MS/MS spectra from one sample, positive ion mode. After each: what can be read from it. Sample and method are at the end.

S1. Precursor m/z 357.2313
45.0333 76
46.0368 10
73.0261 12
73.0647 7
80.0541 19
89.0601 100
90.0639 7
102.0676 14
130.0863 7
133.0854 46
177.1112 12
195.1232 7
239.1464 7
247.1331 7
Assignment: Low-mass fragments fit 130.0863 C6H12NO2+, 89.0601 C4H9O2+, 45.0333 C2H5O+. Possible markers: 89.0601 (polyethylene glycol unit). Formula: undetermined. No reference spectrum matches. Eluted at 360 s.

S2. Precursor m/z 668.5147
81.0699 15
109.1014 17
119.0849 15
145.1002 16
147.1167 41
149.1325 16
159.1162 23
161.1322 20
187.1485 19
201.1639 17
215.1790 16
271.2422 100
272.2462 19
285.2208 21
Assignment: Low-mass fragments fit 161.1322 C12H17+, 159.1162 C12H15+, 149.1325 C11H17+, 147.1167 C11H15+, 145.1002 C11H13+, 119.0849 C9H11+, 109.1014 C8H13+, 81.0699 C6H9+. Formula: undetermined. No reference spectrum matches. Eluted at 724 s.

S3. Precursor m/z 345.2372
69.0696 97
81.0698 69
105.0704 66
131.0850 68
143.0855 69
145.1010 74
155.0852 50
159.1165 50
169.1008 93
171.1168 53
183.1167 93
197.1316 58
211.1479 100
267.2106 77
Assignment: Low-mass fragments fit 171.1168 C13H15+, 169.1008 C13H13+, 159.1165 C12H15+, 155.0852 C12H11+, 145.1010 C11H13+, 143.0855 C11H11+, 131.0850 C10H11+, 105.0704 C8H9+, 81.0698 C6H9+, 69.0696 C5H9+. Formula candidates: C20H34NaO3+ 0.28. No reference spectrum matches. Eluted at 620 s.

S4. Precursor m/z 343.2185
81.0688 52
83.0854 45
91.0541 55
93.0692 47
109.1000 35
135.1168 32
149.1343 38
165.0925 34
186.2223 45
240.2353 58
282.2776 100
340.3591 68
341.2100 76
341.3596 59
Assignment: Low-mass fragments fit 135.1168 C10H15+, 93.0692 C7H9+, 91.0541 C7H7+, 83.0854 C6H11+. Possible markers: 91.0541 (benzyl or tropylium). Formula: undetermined. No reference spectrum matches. Eluted at 488 s.

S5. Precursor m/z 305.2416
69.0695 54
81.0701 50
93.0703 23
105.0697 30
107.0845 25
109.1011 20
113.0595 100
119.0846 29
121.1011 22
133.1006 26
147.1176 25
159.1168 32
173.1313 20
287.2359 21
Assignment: Low-mass fragments fit 105.0697 C8H9+, 93.0703 C7H9+, 81.0701 C6H9+, 69.0695 C5H9+. Formula candidates: C15H33N2O4+ 0.23. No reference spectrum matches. Eluted at 484 s.

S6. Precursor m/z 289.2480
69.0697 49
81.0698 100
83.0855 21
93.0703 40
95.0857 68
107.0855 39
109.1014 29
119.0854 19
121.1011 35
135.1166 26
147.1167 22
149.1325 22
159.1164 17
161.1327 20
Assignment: Ion formula probably C20H33O+. Eluted at 572 s.
Peaks:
  161.1327 C12H17+ loss of C8H16O
  159.1164 C12H15+ loss of C8H18O
  149.1325 C11H17+ loss of C9H16O
  147.1167 C11H15+ loss of C9H18O
  135.1166 C10H15+ loss of C10H18O
  119.0854 C9H11+ loss of C11H22O
  109.1014 C8H13+ loss of C12H20O
  107.0855 C8H11+ loss of C12H22O
  95.0857 C7H11+ loss of C13H22O
  93.0703 C7H9+ loss of C13H24O
  83.0855 C6H11+
  81.0698 C6H9+
  69.0697 C5H9+

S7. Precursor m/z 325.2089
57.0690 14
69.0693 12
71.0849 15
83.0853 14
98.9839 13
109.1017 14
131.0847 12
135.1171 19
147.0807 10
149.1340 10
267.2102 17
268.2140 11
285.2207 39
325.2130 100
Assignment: Low-mass fragments fit 109.1017 C8H13+, 83.0853 C6H11+, 71.0849 C5H11+, 69.0693 C5H9+, 57.0690 C4H9+. Formula: undetermined. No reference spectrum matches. Eluted at 607 s.

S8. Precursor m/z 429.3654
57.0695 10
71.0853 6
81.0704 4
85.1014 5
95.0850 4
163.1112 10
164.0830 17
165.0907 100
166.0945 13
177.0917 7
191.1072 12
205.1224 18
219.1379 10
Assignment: Formula candidates: C24H49N2O4+ 0.63. If right, neutral C24H48N2O4, [M+H]+. Under C24H49N2O4+: main product ions: 219.1379 C14H19O2+, 205.1224 C13H17O2+, 191.1072 C12H15O2+, 177.0917 C11H13O2+, 165.0907 C10H13O2+, 163.1112 C11H15O+, 95.0850 C7H11+, 85.1014 C6H13+, 81.0704 C6H9+, 71.0853 C5H11+, 57.0695 C4H9+. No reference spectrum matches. Eluted at 720 s.

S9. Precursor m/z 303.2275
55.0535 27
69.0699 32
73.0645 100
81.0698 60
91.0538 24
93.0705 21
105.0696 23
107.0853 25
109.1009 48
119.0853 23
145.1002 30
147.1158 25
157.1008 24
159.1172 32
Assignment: Low-mass fragments fit 109.1009 C8H13+, 107.0853 C8H11+, 93.0705 C7H9+, 91.0538 C7H7+, 81.0698 C6H9+, 69.0699 C5H9+, 55.0535 C4H7+. Possible markers: 91.0538 (benzyl or tropylium). Formula: undetermined. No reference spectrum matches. Eluted at 489 s.

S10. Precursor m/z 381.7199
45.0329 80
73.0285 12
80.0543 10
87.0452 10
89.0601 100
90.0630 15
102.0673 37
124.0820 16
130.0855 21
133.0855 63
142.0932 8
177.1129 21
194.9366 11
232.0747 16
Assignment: Low-mass fragments fit 89.0601 C4H9O2+, 73.0285 C3H5O2+, 45.0329 C2H5O+. Possible markers: 89.0601 (polyethylene glycol unit). Formula: undetermined. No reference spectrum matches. Eluted at 366 s.

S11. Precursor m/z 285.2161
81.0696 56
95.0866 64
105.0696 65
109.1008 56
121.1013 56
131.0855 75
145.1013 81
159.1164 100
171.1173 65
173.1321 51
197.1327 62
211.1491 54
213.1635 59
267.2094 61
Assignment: Low-mass fragments fit 109.1008 C8H13+, 81.0696 C6H9+. Formula candidates: C15H29N2O3+ 0.26. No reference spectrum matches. Eluted at 514 s.

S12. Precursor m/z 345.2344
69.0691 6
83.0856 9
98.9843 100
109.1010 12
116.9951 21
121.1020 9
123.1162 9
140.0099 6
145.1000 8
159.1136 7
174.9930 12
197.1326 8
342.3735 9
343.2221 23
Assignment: Low-mass fragments fit 123.1162 C9H15+, 109.1010 C8H13+, 83.0856 C6H11+, 69.0691 C5H9+. Formula: undetermined. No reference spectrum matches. Eluted at 510 s.

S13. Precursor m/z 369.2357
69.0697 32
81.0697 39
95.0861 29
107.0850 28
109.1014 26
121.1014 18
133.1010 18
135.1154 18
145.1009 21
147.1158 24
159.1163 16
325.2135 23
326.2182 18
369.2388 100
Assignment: Likely formula C22H34O3 ([M+Na]+, ion C22H34NaO3+). Another ion of the same compound would help confirm this. Eluted at 629 s.
Peaks:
  369.2388 C22H34NaO3+ (precursor)
  325.2135 C20H30NaO2+ loss of C2H4O
  159.1163 C12H15+
  147.1158 C11H15+
  145.1009 C11H13+
  133.1010 C10H13+
  109.1014 C8H13+
  107.0850 C8H11+
  95.0861 C7H11+
  81.0697 C6H9+
  69.0697 C5H9+

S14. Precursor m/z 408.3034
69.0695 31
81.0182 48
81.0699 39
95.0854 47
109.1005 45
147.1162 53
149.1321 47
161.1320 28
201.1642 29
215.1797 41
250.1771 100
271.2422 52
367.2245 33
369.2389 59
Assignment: Low-mass fragments fit 161.1320 C12H17+, 149.1321 C11H17+, 147.1162 C11H15+, 109.1005 C8H13+, 95.0854 C7H11+, 81.0699 C6H9+, 69.0695 C5H9+. Formula: undetermined. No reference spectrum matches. Eluted at 632 s.

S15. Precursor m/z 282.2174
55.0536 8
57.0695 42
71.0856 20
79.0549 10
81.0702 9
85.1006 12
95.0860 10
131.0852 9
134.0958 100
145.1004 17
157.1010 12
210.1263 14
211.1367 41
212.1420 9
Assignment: Low-mass fragments fit 145.1004 C11H13+, 134.0958 C9H12N+, 131.0852 C10H11+, 95.0860 C7H11+, 85.1006 C6H13+, 81.0702 C6H9+, 79.0549 C6H7+, 71.0856 C5H11+, 57.0695 C4H9+, 55.0536 C4H7+. Formula: undetermined. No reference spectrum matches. Eluted at 646 s.

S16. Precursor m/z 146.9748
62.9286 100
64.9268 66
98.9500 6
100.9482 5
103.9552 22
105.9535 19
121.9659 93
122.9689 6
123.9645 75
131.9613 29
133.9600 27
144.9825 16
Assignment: Reads as inorganic or metal-containing ion. Eluted at 877 s.

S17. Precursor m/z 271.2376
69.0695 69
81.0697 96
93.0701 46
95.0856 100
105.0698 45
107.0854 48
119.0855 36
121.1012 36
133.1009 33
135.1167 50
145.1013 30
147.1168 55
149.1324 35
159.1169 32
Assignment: Low-mass fragments fit 149.1324 C11H17+, 135.1167 C10H15+, 107.0854 C8H11+, 95.0856 C7H11+, 81.0697 C6H9+, 69.0695 C5H9+. Formula: undetermined. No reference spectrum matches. Eluted at 634 s.

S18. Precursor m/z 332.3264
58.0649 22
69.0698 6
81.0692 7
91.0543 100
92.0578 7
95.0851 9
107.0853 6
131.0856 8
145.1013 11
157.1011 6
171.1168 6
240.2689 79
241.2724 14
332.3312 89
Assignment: [M]+ of C23H42N; probably Benzyl-dimethyl-tetradecylammonium, CCCCCCCCCCCCCC[N+](C)(C)Cc1ccccc1 or a near isomer. Class: Benzene and substituted derivatives. Eluted at 523 s.
Peaks:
  332.3312 C23H42N+ (precursor)
  240.2689 C16H34N+ loss of C7H8
  145.1013 C11H13+ loss of C12H29N
  131.0856 C10H11+
  107.0853 C8H11+
  95.0851 C7H11+
  91.0543 C7H7+
  81.0692 C6H9+
  69.0698 C5H9+
  58.0649 C3H8N+
Ranked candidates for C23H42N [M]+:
  Benzyl-dimethyl-tetradecylammonium, CCCCCCCCCCCCCC[N+](C)(C)Cc1ccccc1 0.89
  not listed 0.11

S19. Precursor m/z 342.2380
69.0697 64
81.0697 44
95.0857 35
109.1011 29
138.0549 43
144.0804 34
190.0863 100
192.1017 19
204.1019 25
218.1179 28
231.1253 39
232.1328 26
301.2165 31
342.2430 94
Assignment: Ion formula probably C22H32NO2+. Eluted at 598 s.
Peaks:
  342.2430 C22H32NO2+ (precursor)
  301.2165 C20H29O2+ loss of C2H3N
  232.1328 C14H18NO2+ loss of C8H14
  231.1253 C14H17NO2+•
  218.1179 C13H16NO2+ loss of C9H16
  204.1019 C12H14NO2+ loss of C10H18
  192.1017 C11H14NO2+ loss of C11H18
  190.0863 C11H12NO2+ loss of C11H20
  144.0804 C10H10N+ loss of C12H22O2
  138.0549 C7H8NO2+
  109.1011 C8H13+
  95.0857 C7H11+
  81.0697 C6H9+
  69.0697 C5H9+

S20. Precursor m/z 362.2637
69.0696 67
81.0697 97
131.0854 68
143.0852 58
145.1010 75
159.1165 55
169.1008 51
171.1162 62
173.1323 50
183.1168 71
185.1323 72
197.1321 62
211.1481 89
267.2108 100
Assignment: Ion formula probably C22H36NO3+. Eluted at 617 s.
Peaks:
  267.2108 C20H27+ loss of C2H9NO3
  197.1321 C15H17+ loss of C7H19NO3
  185.1323 C14H17+ loss of C8H19NO3
  183.1168 C14H15+ loss of C8H21NO3
  173.1323 C13H17+ loss of C9H19NO3
  171.1162 C13H15+ loss of C9H21NO3
  169.1008 C13H13+ loss of C9H23NO3
  159.1165 C12H15+
  145.1010 C11H13+
  143.0852 C11H11+
  131.0854 C10H11+
  81.0697 C6H9+
  69.0696 C5H9+

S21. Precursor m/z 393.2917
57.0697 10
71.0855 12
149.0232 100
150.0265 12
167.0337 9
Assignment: Likely formula C22H42O4 ([M+Na]+, ion C22H42NaO4+). Eluted at 675 s.

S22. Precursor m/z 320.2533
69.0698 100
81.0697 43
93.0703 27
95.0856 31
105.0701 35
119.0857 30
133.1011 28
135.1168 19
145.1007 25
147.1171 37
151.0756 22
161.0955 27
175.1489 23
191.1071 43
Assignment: Low-mass fragments fit 119.0857 C9H11+, 105.0701 C8H9+, 95.0856 C7H11+, 93.0703 C7H9+, 81.0697 C6H9+, 69.0698 C5H9+. Formula: undetermined. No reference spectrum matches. Eluted at 615 s.

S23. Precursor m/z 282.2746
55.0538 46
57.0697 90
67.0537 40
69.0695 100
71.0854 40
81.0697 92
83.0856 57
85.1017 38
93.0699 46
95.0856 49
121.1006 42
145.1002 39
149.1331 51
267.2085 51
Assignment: Low-mass fragments fit 81.0697 C6H9+, 71.0854 C5H11+, 69.0695 C5H9+, 67.0537 C5H7+, 57.0697 C4H9+, 55.0538 C4H7+. Formula: undetermined. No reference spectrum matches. Eluted at 614 s.

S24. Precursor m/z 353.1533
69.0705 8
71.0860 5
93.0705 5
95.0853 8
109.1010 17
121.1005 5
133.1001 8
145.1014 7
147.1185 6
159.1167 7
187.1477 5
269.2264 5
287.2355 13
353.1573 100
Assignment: Low-mass fragments fit 159.1167 C12H15+, 145.1014 C11H13+, 109.1010 C8H13+, 95.0853 C7H11+, 93.0705 C7H9+, 71.0860 C5H11+, 69.0705 C5H9+. Formula: undetermined. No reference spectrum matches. Eluted at 481 s.

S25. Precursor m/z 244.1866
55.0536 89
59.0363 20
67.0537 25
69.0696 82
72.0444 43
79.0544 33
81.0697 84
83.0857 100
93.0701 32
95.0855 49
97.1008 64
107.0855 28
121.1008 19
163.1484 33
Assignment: Formula: undetermined. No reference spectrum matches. Eluted at 638 s.

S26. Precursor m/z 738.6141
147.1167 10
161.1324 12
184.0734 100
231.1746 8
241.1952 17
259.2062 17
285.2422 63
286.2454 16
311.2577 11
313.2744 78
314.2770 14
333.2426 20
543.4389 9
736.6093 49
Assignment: Low-mass fragments fit 161.1324 C12H17+, 147.1167 C11H15+. Formula: undetermined. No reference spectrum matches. Eluted at 683 s.

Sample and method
Species: Taonia atomaria
MS platform: LCMS q-Tof
Preparation in this study: Fronds dipped 5 s in methanol; UHPLC (Kinetex phenylhexyl) with Bruker QToF Impact II, positive ESI; XCMS processing.
Sample metadata: extract: methanol, 5 s dip; material: algal surface extract
Study: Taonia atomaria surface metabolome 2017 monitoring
Keywords: Seaweed, Taonia atomaria, Surface metabolome, Epibiosis, LCMS
